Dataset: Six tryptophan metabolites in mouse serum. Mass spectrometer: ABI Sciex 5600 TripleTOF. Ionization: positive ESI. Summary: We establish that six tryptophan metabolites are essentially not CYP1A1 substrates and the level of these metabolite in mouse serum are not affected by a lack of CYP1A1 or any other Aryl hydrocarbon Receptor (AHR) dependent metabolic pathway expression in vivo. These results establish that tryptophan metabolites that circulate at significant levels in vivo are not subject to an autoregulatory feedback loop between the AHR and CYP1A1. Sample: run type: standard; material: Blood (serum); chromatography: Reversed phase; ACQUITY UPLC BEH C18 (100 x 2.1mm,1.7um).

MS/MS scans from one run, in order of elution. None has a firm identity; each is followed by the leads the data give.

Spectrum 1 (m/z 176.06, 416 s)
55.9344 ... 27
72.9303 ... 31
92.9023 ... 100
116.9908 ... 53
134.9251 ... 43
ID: Likely inorganic or metal-containing ion. A better scan would help confirm this. (p = 0.78)

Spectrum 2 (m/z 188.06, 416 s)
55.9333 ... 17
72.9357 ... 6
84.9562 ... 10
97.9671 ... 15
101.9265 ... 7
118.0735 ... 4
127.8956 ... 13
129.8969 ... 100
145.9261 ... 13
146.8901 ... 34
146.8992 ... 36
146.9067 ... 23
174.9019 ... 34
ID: Likely inorganic or metal-containing ion. (p = 0.80)

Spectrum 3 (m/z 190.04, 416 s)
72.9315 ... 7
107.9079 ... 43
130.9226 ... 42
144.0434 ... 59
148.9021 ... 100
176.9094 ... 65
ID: Likely inorganic or metal-containing ion. (p = 0.80)

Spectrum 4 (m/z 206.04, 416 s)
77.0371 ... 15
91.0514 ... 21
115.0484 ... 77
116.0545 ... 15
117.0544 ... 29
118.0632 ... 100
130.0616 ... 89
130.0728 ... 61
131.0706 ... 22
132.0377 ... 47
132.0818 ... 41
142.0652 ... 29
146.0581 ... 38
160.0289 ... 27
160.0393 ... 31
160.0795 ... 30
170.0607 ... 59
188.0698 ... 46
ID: Likely inorganic or metal-containing ion. A better scan would help confirm this. (p = 0.78)

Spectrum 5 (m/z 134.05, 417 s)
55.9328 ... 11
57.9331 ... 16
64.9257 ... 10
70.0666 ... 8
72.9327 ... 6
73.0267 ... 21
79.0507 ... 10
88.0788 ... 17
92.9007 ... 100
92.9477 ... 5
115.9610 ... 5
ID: Likely inorganic or metal-containing ion. A better scan would help confirm this. (p = 0.78)

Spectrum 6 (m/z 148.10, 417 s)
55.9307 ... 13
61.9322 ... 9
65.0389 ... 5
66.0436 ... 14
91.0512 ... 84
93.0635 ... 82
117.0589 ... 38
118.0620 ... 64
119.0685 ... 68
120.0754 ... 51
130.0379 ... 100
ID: Likely inorganic or metal-containing ion. A better scan would help confirm this. (p = 0.78)

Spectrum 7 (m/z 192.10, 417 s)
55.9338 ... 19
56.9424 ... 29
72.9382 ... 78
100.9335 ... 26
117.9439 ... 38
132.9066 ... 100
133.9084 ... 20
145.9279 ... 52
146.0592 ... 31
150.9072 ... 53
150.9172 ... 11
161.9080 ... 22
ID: Likely inorganic or metal-containing ion. A better scan would help confirm this. (p = 0.78)

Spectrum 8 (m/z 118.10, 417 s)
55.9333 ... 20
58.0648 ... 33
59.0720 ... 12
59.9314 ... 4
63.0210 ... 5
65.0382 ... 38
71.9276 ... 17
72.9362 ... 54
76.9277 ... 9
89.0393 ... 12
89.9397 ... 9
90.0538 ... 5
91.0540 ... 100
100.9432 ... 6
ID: No formula scored well. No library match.

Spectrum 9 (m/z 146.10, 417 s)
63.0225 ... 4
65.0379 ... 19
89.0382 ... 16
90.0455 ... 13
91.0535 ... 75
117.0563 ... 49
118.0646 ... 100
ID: Likely inorganic or metal-containing ion. A better scan would help confirm this. (p = 0.78)

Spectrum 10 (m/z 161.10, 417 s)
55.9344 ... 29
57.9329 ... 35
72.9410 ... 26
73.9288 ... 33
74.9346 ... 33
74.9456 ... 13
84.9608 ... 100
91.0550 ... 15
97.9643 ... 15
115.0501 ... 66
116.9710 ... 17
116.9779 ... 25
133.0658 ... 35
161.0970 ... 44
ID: Likely inorganic or metal-containing ion. A better scan would help confirm this. (p = 0.78)

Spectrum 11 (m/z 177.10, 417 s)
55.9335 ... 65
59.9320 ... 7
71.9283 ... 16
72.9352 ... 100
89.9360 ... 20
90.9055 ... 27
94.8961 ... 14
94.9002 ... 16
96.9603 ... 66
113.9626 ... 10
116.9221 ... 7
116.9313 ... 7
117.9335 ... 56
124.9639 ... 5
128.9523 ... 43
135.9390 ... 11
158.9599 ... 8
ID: Likely inorganic or metal-containing ion. (p = 0.80)

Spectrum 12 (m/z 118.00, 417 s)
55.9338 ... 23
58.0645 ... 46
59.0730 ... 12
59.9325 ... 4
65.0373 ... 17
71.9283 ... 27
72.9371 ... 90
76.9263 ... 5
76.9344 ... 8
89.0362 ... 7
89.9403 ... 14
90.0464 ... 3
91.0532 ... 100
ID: Likely inorganic or metal-containing ion. (p = 0.80)

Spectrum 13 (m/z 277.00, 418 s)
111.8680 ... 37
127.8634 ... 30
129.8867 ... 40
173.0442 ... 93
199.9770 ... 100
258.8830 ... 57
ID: Likely inorganic or metal-containing ion. A better scan would help confirm this. (p = 0.78)

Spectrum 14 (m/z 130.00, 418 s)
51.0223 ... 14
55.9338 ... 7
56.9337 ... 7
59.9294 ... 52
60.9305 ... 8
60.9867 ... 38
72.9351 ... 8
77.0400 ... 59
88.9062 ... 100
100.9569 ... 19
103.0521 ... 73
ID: Likely inorganic or metal-containing ion. (p = 0.80)

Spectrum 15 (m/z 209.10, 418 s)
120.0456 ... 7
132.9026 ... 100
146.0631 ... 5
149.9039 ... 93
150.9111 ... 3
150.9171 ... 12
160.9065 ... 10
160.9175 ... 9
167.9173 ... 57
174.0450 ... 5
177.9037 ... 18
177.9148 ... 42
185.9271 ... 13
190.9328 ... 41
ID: Likely inorganic or metal-containing ion. (p = 0.80)

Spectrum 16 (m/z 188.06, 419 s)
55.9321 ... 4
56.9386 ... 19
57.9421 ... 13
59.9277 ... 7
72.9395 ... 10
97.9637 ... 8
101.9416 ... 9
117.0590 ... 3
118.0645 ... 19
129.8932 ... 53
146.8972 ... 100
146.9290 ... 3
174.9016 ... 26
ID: Likely inorganic or metal-containing ion. (p = 0.80)

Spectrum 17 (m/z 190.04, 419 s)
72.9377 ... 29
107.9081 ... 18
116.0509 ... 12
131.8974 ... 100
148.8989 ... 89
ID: Likely inorganic or metal-containing ion. A better scan would help confirm this. (p = 0.78)

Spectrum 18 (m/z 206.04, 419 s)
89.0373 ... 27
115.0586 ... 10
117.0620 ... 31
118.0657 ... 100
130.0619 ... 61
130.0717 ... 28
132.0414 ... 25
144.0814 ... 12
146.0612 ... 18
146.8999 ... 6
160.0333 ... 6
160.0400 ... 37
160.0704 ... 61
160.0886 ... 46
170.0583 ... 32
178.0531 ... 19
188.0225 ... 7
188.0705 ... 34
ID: Likely inorganic or metal-containing ion. A better scan would help confirm this. (p = 0.78)

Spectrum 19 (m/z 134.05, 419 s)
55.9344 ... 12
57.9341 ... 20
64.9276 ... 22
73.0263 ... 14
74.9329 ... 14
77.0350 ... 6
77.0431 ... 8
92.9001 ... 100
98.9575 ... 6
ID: Likely inorganic or metal-containing ion. (p = 0.80)

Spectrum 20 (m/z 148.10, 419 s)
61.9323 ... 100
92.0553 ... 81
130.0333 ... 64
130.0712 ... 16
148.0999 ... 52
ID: Likely inorganic or metal-containing ion. A better scan would help confirm this. (p = 0.78)

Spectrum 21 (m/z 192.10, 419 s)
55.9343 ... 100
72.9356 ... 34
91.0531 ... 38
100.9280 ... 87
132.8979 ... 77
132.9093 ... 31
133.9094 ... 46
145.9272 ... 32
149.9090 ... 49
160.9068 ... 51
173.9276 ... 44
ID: Likely inorganic or metal-containing ion. A better scan would help confirm this. (p = 0.78)

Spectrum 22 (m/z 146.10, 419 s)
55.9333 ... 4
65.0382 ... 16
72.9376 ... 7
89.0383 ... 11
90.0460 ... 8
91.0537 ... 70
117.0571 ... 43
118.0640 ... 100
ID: Likely inorganic or metal-containing ion. A better scan would help confirm this. (p = 0.78)

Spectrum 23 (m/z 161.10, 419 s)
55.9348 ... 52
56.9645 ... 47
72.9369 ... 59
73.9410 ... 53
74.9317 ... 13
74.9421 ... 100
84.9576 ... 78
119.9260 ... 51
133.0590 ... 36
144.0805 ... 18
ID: Likely inorganic or metal-containing ion. A better scan would help confirm this. (p = 0.78)

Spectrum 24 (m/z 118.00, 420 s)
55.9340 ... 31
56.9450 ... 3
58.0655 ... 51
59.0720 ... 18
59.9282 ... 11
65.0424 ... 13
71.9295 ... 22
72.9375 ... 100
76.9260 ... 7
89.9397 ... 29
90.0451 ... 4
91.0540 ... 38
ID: Likely inorganic or metal-containing ion. (p = 0.80)

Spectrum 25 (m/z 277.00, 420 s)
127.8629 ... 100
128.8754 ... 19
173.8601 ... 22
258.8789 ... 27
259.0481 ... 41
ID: Likely inorganic or metal-containing ion. A better scan would help confirm this. (p = 0.78)
